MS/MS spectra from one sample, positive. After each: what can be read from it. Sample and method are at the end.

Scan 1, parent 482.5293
226.252[3] C15H32N+, 227.255[2], 230.244[3], 236.209[1], 240.266[4], 254.283[27] C17H36N+, 255.287[6], 256.255[2], 258.277[13] C16H36NO+, 259.282[2], 268.295[2], 282.314[7] C19H40N+, 283.316[2], 296.326[1], 325.264[1], 408.382[1], 447.417[1], 464.519[9] C32H66N+ loss of H2O, 465.522[4], 466.525[2], 480.513[3], 482.529[100] C32H68NO+ precursor
Likely formula C32H67NO ([M+H]+, ion C32H68NO+). (p = 0.80). RT 10.2 min.
Candidates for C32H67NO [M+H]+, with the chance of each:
  N-hexadecylhexadecan-1-amine oxide, CCCCCCCCCCCCCCCC[NH+]([O-])CCCCCCCCCCCCCCCC, p=26%
  CCCCCCCCCCCCCCCCCC[NH+]([O-])CCCCCCCCCCCCCC (in silico), p=5%
  none of these, p=69%

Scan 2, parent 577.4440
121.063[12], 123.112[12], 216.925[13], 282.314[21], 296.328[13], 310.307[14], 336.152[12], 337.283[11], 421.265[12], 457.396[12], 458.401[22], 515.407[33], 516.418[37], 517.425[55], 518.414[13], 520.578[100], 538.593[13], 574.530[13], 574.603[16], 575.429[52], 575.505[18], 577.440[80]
Tentative composition C35H61O6+. A better scan would help confirm this. Some main peaks are unassigned, so the spectrum may be mixed. RT 10.4 min.

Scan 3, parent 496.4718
109.100[11] C8H13+, 124.110[49], 170.117[7] C9H16NO2+, 184.127[12], 240.194[32] C14H26NO2+, 268.296[10], 272.288[7], 308.328[12] C21H42N+, 309.335[14], 324.328[7], 378.407[22] C26H52N+, 379.417[7], 380.408[7], 404.389[8], 422.398[100] C27H52NO2+ loss of C4H10O, 423.404[32], 424.407[8], 440.415[7], 478.460[26] C31H60NO2+ loss of H2O, 479.465[12], 494.570[15], 496.472[54] C31H62NO3+ precursor
Tentative composition C31H62NO3+. (p = 0.51). RT 10.9 min.

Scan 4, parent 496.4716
107.086[8] C8H11+, 109.102[9], 124.111[33] C8H14N+, 125.115[7], 152.106[11] C9H14NO+, 154.116[9], 240.191[11], 268.296[15], 270.312[7], 308.329[13] C21H42N+, 376.389[7], 378.408[26] C26H52N+, 379.412[11], 394.401[8] C26H52NO+, 404.380[10], 422.398[100] C27H52NO2+ loss of C4H10O, 423.401[26], 440.409[12] C27H54NO3+ loss of C4H8, 478.459[27] C31H60NO2+ loss of H2O, 479.457[11], 494.564[43], 496.472[45] C31H62NO3+ precursor
Tentative composition C31H62NO3+. (p = 0.51). RT 10.9 min.

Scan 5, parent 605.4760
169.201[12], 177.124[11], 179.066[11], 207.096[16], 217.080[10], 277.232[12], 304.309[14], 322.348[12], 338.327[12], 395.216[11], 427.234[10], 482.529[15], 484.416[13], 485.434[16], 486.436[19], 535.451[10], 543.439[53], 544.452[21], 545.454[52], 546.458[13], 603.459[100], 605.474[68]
Tentative composition C37H65O6+. A better scan would help confirm this. RT 11.0 min.

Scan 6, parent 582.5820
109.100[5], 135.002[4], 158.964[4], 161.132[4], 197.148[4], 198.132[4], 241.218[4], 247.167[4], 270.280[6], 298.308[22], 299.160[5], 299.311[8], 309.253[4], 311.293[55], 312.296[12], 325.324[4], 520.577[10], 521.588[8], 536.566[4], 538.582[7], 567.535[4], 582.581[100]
Ranked ion formulas (unconfirmed): C37H76NO3+ 0.45. Low-mass fragments fit 161.132 C12H17+. RT 11.1 min.

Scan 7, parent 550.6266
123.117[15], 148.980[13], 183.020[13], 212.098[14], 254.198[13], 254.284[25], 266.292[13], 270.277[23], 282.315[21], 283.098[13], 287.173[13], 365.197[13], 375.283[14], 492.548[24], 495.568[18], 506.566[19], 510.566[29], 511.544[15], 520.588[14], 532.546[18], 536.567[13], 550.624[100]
Tentative composition C38H80N+. Some main peaks are unassigned, so the spectrum may be mixed. RT 11.6 min.

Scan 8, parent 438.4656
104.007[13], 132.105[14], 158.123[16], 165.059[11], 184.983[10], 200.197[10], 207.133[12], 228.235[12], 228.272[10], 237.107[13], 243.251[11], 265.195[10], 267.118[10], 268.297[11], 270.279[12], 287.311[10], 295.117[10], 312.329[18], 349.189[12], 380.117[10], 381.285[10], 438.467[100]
Tentative composition C29H60NO+. A better scan would help confirm this. RT 11.7 min.

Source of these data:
Sample origin: Homo sapiens
MS platform: maXis
Study design: Sputum from cystic fibrosis patients was cultured at different pH values (5 to 8.5) to see how pH changes the sputum metabolome. Each patient sample is compared across the pH series, with uncultured sputum and a control series (Con) also included.
Material: cystic fibrosis sputum
Dose: pH 8.5
Clinical group: cystic fibrosis
Treatment: culture in medium at set pH
Project: WinCF pH Experiment Dec 2015
